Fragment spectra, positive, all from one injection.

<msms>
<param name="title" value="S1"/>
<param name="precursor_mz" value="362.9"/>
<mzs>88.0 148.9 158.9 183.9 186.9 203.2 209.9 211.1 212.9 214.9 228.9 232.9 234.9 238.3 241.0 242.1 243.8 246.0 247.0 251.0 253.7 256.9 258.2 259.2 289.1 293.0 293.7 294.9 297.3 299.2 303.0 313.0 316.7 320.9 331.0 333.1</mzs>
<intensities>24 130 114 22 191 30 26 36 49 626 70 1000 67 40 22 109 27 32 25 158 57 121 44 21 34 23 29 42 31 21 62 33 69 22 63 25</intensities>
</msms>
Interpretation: Likely inorganic or metal-containing ion. Confidence 0.65. Observed at 8.3 min.

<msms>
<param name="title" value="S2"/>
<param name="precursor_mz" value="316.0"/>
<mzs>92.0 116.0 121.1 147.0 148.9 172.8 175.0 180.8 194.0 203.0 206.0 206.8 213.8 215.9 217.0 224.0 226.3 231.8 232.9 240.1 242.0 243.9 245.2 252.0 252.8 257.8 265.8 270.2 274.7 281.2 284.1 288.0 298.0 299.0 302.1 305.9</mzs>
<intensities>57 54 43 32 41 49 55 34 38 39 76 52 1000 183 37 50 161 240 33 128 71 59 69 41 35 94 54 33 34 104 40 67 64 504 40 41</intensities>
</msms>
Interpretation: Likely inorganic or metal-containing ion. Confidence 0.65. Observed at 8.3 min.

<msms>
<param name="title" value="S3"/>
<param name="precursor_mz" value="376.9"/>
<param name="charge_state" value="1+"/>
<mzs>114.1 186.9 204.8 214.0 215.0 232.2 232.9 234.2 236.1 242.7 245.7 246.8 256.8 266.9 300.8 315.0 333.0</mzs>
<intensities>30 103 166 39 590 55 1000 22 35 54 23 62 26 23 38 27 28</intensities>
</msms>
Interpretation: Likely inorganic or metal-containing ion. Confidence 0.65. Observed at 8.4 min.

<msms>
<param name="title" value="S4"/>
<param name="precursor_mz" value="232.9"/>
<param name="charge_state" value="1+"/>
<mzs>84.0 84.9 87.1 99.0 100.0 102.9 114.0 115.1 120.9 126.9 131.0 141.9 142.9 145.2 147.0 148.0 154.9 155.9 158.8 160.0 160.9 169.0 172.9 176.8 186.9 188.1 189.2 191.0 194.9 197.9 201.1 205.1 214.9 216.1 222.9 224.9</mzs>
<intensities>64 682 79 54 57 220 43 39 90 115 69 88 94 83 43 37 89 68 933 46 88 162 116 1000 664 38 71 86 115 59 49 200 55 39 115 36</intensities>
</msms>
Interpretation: Likely inorganic or metal-containing ion. Confidence 0.65. Observed at 8.4 min.

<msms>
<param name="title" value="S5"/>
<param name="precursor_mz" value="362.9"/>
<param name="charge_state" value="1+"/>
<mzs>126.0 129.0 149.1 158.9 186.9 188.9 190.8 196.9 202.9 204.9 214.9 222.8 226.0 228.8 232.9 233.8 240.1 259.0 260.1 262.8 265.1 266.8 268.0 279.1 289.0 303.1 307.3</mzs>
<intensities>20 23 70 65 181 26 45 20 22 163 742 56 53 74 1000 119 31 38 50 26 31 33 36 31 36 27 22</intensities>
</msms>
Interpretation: Likely inorganic or metal-containing ion. Confidence 0.65. Observed at 8.4 min.

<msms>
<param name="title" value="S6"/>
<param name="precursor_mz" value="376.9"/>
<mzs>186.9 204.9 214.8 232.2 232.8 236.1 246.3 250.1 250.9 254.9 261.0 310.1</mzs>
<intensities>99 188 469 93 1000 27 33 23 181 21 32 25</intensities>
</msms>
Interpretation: Likely inorganic or metal-containing ion. Confidence 0.65. Observed at 8.5 min.

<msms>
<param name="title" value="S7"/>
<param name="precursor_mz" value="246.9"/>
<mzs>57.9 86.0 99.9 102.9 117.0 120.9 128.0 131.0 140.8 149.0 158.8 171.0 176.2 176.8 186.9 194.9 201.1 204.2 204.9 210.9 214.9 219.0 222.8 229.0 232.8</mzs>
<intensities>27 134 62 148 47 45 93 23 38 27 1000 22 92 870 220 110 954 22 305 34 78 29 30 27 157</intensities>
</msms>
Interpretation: Likely inorganic or metal-containing ion. Confidence 0.65. Observed at 8.5 min.

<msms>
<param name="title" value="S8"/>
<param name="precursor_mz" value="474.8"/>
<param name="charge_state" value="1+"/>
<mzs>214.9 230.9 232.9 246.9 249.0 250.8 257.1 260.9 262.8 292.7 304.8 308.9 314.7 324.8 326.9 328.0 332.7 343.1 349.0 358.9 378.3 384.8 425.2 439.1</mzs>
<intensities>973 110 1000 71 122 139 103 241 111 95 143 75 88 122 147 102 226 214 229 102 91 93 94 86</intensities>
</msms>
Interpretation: Likely inorganic or metal-containing ion. Confidence 0.65. Observed at 8.5 min.

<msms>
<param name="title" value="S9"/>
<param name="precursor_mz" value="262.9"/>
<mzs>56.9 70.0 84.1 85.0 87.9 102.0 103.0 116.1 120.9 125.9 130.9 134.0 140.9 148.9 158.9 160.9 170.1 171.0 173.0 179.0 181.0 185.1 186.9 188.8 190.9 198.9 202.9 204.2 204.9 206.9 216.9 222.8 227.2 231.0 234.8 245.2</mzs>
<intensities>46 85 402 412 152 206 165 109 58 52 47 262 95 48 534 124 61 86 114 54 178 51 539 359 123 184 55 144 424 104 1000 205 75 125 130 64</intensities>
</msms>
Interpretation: Likely inorganic or metal-containing ion. Confidence 0.65. Observed at 8.5 min.

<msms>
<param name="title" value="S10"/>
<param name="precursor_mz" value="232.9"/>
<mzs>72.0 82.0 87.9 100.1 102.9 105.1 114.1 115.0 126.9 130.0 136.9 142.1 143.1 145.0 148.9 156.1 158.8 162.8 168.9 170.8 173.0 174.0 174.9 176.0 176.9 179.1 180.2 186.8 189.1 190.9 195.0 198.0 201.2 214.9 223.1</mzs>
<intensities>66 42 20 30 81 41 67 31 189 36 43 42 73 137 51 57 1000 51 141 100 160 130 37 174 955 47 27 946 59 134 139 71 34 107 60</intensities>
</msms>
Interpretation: Likely inorganic or metal-containing ion. Confidence 0.65. Observed at 8.5 min.

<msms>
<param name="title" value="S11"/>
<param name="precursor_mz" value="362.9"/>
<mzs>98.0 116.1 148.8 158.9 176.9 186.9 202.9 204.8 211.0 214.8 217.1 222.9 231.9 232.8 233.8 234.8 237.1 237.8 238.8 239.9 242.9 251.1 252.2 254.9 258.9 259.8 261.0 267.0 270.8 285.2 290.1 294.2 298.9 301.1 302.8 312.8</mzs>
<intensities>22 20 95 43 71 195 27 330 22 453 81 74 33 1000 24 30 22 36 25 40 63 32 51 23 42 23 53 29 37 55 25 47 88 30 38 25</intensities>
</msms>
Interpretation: Likely inorganic or metal-containing ion. Confidence 0.65. Observed at 8.6 min.

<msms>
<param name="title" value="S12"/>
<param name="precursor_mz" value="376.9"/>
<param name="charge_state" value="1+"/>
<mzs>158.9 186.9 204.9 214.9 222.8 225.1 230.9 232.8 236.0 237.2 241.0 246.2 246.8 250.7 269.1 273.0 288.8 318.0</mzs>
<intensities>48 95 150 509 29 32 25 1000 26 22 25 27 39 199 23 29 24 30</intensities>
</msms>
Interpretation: Likely inorganic or metal-containing ion. Confidence 0.65. Observed at 8.6 min.

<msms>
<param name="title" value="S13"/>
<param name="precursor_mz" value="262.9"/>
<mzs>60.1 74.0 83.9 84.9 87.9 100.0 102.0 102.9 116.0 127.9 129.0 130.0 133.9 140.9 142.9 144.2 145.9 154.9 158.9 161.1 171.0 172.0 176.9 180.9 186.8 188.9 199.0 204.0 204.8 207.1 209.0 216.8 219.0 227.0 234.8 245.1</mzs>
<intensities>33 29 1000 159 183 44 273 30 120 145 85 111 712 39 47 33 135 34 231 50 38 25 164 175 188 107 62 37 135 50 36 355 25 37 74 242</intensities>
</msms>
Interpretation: Likely inorganic or metal-containing ion. Confidence 0.65. Observed at 8.6 min.

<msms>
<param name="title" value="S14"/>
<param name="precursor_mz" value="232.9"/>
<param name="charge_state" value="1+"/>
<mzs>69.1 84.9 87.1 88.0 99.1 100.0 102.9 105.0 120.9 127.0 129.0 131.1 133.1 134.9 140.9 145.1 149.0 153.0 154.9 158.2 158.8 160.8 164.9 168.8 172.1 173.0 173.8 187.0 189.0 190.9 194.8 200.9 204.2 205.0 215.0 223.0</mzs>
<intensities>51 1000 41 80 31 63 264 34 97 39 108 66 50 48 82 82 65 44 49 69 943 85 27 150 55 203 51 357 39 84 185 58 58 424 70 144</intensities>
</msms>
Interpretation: Likely inorganic or metal-containing ion. Confidence 0.65. Observed at 8.7 min.

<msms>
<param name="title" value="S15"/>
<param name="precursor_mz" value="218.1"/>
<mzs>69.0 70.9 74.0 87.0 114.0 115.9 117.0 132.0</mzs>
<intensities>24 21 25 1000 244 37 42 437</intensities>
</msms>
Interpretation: Best ion formula, uncertain: C10H20NO4+. Observed at 8.7 min.

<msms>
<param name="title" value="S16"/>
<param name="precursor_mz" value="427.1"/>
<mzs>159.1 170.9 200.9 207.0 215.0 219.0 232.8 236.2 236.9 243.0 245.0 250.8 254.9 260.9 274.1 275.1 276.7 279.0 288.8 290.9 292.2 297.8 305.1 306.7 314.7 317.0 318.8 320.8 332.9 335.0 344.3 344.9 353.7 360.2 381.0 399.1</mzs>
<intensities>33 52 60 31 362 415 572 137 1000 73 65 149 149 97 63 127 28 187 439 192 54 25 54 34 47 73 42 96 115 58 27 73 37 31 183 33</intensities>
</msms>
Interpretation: Likely inorganic or metal-containing ion. Confidence 0.65. Observed at 8.7 min.

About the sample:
Source given for the study: grassland soil
Instrument: Orbitrap Fusion
Study design: Water extract of grassland soil from a prairie biological station was analysed by LC-MS as a tutorial dataset.
Preparation in this study: Soil extracted with water; analysed by LC-MS on an Orbitrap Fusion.
Material: soil
Extract: water
Method: Orbitrap Fusion
Setting: prairie grassland
Dataset: Konza Prairie soil LCMS analysis
MassIVE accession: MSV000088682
